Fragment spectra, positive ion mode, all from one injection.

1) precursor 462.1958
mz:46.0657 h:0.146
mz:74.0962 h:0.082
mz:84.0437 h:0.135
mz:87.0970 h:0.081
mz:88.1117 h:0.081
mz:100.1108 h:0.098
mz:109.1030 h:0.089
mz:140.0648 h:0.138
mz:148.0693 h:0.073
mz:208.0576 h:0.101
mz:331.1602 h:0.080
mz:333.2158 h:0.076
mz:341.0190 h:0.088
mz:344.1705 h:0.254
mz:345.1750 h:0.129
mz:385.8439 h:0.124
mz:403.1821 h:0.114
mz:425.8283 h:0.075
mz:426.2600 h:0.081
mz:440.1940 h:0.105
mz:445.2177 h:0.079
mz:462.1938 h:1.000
By mass alone: 100.1108 C6H14N+, 88.1117 C5H14N+, 84.0437 C4H6NO+, 74.0962 C4H12N+, 46.0657 C2H8N+. No formula scored well. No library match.

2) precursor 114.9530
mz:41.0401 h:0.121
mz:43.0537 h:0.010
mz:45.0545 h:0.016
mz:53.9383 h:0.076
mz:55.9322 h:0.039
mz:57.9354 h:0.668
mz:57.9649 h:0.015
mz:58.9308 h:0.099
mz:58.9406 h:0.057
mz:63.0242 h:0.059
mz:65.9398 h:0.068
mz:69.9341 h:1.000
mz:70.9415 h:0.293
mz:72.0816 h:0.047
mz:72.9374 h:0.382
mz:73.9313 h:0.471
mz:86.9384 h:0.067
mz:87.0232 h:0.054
Reads as inorganic or metal-containing ion. Estimated probability 0.80.

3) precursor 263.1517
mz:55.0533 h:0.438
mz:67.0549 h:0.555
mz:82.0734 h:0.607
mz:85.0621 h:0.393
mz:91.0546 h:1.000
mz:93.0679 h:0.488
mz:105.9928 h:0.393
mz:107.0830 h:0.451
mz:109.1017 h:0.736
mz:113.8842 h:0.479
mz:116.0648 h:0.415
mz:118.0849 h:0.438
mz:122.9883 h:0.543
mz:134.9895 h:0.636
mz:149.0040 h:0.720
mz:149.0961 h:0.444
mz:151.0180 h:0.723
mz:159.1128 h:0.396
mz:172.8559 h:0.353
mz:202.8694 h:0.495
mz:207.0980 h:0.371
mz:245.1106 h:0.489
By mass alone: 118.0849 C5H12NO2+, 109.1017 C8H13+, 91.0546 C7H7+, 67.0549 C5H7+, 55.0533 C4H7+. No formula scored well. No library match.

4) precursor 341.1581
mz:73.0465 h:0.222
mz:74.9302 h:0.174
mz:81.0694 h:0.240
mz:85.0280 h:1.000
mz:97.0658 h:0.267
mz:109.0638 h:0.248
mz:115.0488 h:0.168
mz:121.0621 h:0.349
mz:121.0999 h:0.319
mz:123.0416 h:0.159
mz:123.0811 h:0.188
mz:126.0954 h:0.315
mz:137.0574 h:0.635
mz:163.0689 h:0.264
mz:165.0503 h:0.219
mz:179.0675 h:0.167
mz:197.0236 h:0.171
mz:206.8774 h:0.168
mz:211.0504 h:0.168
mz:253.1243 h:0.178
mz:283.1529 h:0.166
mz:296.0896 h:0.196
By mass alone: 123.0811 C8H11O+, 97.0658 C6H9O+, 85.0280 C4H5O2+, 81.0694 C6H9+. No formula scored well. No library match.

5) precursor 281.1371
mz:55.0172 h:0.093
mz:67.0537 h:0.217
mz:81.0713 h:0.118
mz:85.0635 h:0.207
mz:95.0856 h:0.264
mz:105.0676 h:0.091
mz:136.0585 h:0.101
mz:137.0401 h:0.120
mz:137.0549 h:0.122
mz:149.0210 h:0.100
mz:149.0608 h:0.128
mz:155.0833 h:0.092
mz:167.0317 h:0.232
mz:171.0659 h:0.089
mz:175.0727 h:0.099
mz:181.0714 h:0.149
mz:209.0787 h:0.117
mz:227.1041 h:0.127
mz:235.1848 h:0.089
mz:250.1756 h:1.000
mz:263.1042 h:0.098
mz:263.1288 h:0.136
Losses from the precursor: 3 H2O to 227.1041. By mass alone: 95.0856 C7H11+, 67.0537 C5H7+, 55.0172 C3H3O+. No formula scored well. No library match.

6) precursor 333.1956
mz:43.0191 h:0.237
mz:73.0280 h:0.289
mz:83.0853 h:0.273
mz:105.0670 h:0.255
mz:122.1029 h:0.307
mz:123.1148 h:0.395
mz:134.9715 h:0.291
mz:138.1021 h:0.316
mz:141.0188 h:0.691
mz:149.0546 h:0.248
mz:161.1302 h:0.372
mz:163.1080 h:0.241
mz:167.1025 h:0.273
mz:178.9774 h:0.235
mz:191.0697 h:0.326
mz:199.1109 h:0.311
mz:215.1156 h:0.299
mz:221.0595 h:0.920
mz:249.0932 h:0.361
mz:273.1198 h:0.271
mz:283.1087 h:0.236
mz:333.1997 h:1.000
By mass alone: 83.0853 C6H11+, 73.0280 C3H5O2+. No formula scored well. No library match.

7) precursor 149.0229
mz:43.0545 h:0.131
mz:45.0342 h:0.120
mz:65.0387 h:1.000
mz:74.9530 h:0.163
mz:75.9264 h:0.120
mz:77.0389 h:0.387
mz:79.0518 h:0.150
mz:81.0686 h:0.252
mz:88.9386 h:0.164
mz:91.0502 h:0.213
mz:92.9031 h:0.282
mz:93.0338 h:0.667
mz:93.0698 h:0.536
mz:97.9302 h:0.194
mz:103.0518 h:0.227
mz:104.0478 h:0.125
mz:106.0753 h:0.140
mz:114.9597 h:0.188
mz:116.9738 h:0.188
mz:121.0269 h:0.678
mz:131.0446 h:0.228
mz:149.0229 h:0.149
Ion formula C8H5O3+; adduct and structure open. Much of the strong signal is not assigned to this ion.

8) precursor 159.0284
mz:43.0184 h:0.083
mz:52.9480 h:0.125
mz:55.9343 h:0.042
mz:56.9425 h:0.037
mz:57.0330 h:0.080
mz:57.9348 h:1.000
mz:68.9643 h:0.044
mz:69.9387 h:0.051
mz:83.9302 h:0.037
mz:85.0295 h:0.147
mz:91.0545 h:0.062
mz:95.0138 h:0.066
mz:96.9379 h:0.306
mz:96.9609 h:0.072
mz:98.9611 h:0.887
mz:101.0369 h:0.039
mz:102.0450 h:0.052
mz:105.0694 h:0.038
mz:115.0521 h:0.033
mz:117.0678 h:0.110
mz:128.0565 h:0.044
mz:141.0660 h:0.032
Reads as inorganic or metal-containing ion. Estimated probability 0.80.

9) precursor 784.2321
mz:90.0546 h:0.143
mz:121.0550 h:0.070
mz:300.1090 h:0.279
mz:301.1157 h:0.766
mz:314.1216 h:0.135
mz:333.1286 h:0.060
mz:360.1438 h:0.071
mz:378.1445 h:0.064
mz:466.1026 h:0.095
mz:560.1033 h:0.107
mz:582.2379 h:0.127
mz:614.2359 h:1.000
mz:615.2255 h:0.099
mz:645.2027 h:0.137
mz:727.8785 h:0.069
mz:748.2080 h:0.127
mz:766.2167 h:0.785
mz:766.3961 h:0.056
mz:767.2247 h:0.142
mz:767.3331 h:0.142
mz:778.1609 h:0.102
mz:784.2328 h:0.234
Losses from the precursor: H2O to 766.2167, 2 H2O to 748.2080. By mass alone: 90.0546 C3H8NO2+. No formula scored well. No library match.

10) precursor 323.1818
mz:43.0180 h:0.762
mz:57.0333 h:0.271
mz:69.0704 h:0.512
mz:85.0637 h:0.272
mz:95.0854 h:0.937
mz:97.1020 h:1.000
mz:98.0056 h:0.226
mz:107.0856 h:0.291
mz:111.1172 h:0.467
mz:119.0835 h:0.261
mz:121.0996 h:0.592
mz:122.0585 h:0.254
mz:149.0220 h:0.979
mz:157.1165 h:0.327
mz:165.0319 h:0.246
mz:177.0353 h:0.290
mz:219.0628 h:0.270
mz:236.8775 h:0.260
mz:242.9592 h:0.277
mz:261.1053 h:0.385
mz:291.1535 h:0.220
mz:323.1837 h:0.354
Losses from the precursor: CH4O to 291.1535. By mass alone: 111.1172 C8H15+, 107.0856 C8H11+, 97.1020 C7H13+, 95.0854 C7H11+, 69.0704 C5H9+, 57.0333 C3H5O+, 43.0180 C2H3O+. No formula scored well. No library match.

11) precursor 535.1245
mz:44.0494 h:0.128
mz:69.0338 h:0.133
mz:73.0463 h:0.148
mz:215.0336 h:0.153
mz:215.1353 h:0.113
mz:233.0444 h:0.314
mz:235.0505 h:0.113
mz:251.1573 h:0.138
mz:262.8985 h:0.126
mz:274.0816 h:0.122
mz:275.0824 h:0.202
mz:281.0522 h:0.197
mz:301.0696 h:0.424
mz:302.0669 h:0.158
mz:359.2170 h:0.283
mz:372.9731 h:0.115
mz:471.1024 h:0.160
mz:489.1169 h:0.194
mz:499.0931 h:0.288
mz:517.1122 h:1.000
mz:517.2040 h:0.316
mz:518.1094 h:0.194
Losses from the precursor: H2O to 517.1122, CH2O2 to 489.1169. By mass alone: 44.0494 C2H6N+. No formula scored well. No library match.

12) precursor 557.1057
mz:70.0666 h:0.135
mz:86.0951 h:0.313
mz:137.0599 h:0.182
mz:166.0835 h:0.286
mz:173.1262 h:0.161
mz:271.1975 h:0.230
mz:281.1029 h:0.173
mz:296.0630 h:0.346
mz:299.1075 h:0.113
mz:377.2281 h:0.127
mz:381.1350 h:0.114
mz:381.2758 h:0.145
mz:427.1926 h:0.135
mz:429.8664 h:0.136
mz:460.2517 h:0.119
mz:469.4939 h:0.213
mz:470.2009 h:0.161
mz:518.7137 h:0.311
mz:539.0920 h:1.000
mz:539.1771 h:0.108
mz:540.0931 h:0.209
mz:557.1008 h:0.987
Losses from the precursor: H2O to 539.0920. By mass alone: 86.0951 C5H12N+. Candidate ion formulas, none certain: C25H21N2O13+ (46% of fragment height). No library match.

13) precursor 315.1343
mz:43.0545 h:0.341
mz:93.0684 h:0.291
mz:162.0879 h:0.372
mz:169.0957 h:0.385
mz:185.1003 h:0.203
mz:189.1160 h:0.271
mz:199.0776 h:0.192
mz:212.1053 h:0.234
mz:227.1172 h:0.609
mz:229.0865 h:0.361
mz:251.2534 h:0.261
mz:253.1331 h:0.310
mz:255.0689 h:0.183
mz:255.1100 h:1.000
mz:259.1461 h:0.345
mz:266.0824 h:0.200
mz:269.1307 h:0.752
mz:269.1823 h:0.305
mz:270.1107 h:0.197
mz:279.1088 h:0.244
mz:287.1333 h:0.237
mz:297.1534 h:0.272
Ion formula C17H19N2O4+; adduct and structure open. This scan alone may not settle the call.

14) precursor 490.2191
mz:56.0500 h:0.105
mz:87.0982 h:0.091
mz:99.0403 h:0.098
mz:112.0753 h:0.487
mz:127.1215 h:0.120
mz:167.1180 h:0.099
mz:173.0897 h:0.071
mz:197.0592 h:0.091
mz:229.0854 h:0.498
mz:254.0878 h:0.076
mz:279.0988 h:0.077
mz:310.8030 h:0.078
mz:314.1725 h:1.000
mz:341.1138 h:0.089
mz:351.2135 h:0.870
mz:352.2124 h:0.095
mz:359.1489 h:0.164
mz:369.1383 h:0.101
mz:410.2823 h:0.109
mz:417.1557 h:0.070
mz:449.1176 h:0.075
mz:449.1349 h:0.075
By mass alone: 56.0500 C3H6N+. No formula scored well. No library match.

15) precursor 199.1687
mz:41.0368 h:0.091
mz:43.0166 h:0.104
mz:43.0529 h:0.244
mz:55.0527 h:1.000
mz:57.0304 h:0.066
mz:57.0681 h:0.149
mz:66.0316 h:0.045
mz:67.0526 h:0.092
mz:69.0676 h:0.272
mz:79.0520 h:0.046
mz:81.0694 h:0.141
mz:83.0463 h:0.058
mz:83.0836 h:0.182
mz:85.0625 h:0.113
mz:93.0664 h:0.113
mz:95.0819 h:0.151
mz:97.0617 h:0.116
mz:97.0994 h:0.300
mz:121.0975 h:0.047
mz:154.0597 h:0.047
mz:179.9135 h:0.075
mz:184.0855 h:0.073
By mass alone: 81.0694 C6H9+, 43.0166 C2H3O+. No formula scored well. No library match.

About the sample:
Species: Homo sapiens
MS platform: 6545 Q-TOF LC/MS
Dataset: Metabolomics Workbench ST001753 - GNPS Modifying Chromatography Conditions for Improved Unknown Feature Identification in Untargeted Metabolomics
